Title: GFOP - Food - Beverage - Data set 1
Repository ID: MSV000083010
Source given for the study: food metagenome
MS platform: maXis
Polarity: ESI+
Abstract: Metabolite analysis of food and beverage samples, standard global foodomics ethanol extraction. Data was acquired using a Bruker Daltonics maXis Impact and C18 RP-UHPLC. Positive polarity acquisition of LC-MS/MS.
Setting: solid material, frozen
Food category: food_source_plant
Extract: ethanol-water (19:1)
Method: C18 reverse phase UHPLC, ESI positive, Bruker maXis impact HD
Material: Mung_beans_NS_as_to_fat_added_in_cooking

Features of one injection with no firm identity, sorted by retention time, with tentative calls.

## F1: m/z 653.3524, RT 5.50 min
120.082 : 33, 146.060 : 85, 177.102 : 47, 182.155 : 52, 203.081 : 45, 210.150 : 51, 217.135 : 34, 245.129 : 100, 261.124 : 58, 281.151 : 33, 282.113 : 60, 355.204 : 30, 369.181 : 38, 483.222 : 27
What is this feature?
Small ions: 120.082 C8H10N+.

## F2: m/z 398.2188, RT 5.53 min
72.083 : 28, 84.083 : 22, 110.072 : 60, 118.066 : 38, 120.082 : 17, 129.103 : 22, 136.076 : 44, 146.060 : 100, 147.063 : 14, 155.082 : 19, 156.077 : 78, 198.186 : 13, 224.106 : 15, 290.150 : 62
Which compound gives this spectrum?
Best ion formula, uncertain: C20H32NO7+. A better scan would help confirm this.

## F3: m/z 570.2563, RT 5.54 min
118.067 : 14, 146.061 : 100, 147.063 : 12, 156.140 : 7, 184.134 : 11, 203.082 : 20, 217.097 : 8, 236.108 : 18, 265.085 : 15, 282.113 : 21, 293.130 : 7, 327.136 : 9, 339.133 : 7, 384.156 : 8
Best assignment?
Small ions: 156.140 C9H18NO+, 118.067 C8H8N+.

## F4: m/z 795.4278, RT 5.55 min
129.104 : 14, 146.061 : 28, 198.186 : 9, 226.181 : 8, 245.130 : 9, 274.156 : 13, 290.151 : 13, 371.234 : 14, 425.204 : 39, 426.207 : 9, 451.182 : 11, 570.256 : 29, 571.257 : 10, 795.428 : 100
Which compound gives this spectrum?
Small ions: 129.104 C6H13N2O+.

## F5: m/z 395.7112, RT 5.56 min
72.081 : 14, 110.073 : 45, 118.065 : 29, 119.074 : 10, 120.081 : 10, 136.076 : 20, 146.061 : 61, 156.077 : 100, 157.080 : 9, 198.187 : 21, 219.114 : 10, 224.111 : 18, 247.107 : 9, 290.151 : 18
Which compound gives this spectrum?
Small ions: 156.077 C6H10N3O2+, 120.081 C8H10N+, 118.065 C8H8N+, 72.081 C4H10N+.

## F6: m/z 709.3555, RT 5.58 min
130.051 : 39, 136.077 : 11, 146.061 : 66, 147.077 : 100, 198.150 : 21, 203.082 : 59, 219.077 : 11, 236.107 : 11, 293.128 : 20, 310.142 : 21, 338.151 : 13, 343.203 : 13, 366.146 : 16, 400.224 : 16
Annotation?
Small ions: 147.077 C5H11N2O3+, 136.077 C8H10NO+, 130.051 C5H8NO3+.

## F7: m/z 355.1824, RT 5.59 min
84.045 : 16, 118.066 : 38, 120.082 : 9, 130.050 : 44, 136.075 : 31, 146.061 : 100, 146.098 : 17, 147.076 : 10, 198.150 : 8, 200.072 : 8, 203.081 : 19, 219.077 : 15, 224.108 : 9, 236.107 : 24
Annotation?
Small ions: 146.098 C10H12N+, 130.050 C5H8NO3+, 120.082 C8H10N+, 118.066 C8H8N+, 84.045 C4H6NO+.

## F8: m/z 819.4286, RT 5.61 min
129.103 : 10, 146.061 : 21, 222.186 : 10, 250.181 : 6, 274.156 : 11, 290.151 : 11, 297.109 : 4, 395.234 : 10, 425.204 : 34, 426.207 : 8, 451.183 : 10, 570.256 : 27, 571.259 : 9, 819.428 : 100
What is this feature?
Small ions: 129.103 C6H13N2O+.

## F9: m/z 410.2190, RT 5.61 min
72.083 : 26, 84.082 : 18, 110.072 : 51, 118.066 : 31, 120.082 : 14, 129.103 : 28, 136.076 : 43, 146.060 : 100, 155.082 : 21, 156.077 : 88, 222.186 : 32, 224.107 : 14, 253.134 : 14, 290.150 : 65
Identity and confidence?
Small ions: 156.077 C6H10N3O2+, 120.082 C8H10N+, 118.066 C8H8N+, 84.082 C5H10N+. Ranked ion formulas (unconfirmed): C22H28N5O3+, score 0.20.

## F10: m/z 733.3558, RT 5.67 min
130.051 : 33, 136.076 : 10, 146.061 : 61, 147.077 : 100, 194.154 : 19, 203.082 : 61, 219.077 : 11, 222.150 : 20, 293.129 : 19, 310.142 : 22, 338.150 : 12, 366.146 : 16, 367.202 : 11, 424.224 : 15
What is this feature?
Small ions: 147.077 C5H11N2O3+, 130.051 C5H8NO3+.

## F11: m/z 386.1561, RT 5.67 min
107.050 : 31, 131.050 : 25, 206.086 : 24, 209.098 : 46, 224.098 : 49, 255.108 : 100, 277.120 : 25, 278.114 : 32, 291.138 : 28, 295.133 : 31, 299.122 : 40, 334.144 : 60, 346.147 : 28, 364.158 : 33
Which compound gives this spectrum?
Small ions: 107.050 C7H7O+.

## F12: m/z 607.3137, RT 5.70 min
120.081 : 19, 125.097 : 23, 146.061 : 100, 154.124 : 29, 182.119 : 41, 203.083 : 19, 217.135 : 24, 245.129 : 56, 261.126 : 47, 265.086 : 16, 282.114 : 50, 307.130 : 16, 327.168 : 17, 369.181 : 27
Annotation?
Small ions: 154.124 C9H16NO+, 125.097 C8H13O+, 120.081 C8H10N+.

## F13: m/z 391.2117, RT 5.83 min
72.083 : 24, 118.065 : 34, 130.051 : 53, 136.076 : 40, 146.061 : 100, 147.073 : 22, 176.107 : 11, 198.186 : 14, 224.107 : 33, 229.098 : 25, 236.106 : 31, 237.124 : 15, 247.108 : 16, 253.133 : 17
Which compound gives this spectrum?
Small ions: 130.051 C5H8NO3+, 118.065 C8H8N+.

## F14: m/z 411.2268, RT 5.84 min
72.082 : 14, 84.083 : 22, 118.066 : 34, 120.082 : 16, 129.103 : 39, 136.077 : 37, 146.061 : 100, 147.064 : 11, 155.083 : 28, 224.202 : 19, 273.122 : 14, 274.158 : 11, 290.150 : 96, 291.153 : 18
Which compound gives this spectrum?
Small ions: 136.077 C8H10NO+, 129.103 C6H13N2O+, 120.082 C8H10N+, 118.066 C8H8N+.

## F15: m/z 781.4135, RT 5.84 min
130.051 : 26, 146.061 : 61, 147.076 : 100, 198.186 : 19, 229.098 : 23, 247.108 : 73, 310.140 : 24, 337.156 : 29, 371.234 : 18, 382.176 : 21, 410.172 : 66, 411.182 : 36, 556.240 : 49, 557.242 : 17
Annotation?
Small ions: 147.076 C5H11N2O3+, 130.051 C5H8NO3+.

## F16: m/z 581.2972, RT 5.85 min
118.066 : 14 C8H8N+, 146.061 : 100 C9H8NO+, 147.064 : 11, 170.155 : 9 C10H20NO+, 198.150 : 12 C11H20NO2+, 203.082 : 29 C11H11N2O2+, 219.077 : 8 C11H11N2O3+, 236.108 : 17 C16H14NO+, 265.086 : 16, 282.113 : 25 C17H16NO3+, 293.129 : 11 C18H17N2O2+, 327.135 : 11 C18H19N2O4+, 339.135 : 9 C19H19N2O4+, 384.156 : 8 C20H22N3O5+
What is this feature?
Best ion formula, uncertain: C31H41N4O7+.

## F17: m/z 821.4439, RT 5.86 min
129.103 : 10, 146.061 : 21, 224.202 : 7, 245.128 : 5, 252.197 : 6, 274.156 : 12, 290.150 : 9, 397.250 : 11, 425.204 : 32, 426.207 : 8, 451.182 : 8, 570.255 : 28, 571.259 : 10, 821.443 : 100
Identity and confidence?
Small ions: 129.103 C6H13N2O+.

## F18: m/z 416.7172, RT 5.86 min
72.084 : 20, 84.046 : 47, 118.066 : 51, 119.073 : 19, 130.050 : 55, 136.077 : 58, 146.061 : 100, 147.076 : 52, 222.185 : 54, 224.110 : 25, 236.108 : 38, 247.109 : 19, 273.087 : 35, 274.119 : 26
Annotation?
Small ions: 136.077 C8H10NO+, 130.050 C5H8NO3+, 118.066 C8H8N+.

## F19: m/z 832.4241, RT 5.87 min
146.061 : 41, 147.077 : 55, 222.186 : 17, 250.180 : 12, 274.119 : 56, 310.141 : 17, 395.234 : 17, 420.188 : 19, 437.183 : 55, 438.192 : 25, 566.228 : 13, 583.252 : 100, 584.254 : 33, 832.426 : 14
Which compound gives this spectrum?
Small ions: 147.077 C5H11N2O3+.

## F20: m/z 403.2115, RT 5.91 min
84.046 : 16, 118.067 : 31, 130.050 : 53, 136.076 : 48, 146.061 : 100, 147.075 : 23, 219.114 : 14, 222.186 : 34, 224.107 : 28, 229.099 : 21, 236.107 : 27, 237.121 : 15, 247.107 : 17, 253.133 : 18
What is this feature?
Small ions: 130.050 C5H8NO3+, 118.067 C8H8N+.

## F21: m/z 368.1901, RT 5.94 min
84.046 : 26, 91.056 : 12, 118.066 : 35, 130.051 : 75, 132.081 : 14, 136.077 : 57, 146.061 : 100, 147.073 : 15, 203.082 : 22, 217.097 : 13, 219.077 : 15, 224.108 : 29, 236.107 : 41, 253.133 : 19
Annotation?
Small ions: 136.077 C8H10NO+, 132.081 C9H10N+, 130.051 C5H8NO3+, 118.066 C8H8N+.

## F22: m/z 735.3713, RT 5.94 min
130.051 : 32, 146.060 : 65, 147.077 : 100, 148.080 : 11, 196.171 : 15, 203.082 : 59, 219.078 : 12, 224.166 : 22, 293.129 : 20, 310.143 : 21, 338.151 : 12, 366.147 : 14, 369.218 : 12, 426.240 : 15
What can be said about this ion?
Small ions: 147.077 C5H11N2O3+, 130.051 C5H8NO3+.

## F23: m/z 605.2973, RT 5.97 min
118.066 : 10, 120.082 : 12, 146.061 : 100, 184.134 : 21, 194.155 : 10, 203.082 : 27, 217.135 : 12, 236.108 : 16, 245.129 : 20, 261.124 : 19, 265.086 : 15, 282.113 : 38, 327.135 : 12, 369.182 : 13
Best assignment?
Small ions: 120.082 C8H10N+, 118.066 C8H8N+.

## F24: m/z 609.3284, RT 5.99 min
127.112 : 15 C8H15O+, 146.061 : 100 C9H8NO+, 147.064 : 14, 156.140 : 14 C9H18NO+, 184.135 : 36 C10H18NO2+, 203.083 : 23 C11H11N2O2+, 217.135 : 15 C13H17N2O+, 236.108 : 14 C16H14NO+, 245.129 : 38 C14H17N2O2+, 261.125 : 36 C14H17N2O3+, 265.087 : 14 C17H13O3+, 282.113 : 43 C17H16NO3+, 329.187 : 15 C19H25N2O3+, 369.180 : 18
Identity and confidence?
Best ion formula, uncertain: C33H45N4O7+.

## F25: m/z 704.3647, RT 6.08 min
146.061 : 61 C9H8NO+, 222.186 : 26 C14H24NO+, 273.087 : 27 C14H13N2O4+, 274.119 : 38 C14H16N3O3+, 282.114 : 20 C17H16NO3+, 292.130 : 35, 293.115 : 31, 310.140 : 25 C14H20N3O5+, 347.139 : 12 C21H19N2O3+, 392.161 : 11 C22H22N3O4+, 393.147 : 22 C22H21N2O5+, 410.172 : 16 C22H24N3O5+, 455.193 : 100, 456.196 : 31
Identity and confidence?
Likely formula C33H46N6O10 ([M+NH4]+, ion C33H50N7O10+).
Possible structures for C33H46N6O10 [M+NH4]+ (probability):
  DSLET, CC(C)CC(NC(=O)C(Cc1ccccc1)NC(=O)CNC(=O)C(CO)NC(=O)C(N)Cc1ccc(O)cc1)C(=O)NC(C(=O)O)C(C)O (0.48)
  none of these (0.52)

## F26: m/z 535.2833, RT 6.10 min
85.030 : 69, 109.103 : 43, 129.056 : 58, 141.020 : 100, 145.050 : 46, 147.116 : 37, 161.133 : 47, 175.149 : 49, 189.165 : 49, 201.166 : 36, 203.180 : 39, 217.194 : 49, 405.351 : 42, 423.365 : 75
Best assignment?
Small ions: 161.133 C12H17+, 129.056 C6H9O3+, 109.103 C8H13+.

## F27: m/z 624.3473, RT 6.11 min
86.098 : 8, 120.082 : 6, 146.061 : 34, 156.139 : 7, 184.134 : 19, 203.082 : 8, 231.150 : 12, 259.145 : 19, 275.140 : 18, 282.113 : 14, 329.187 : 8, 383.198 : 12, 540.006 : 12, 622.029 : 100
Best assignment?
Small ions: 120.082 C8H10N+.

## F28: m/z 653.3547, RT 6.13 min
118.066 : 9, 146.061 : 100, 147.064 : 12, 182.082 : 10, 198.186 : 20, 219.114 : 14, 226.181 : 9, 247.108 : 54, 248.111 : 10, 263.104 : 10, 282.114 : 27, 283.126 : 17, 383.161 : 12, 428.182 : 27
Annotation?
Small ions: 118.066 C8H8N+.

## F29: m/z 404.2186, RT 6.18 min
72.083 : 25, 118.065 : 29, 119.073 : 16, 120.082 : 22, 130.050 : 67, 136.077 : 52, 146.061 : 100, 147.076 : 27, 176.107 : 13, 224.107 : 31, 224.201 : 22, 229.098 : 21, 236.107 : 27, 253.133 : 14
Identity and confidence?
Small ions: 136.077 C8H10NO+, 130.050 C5H8NO3+, 120.082 C8H10N+, 118.065 C8H8N+. Ranked ion formulas (unconfirmed): C21H30N3O5+, score 0.33.
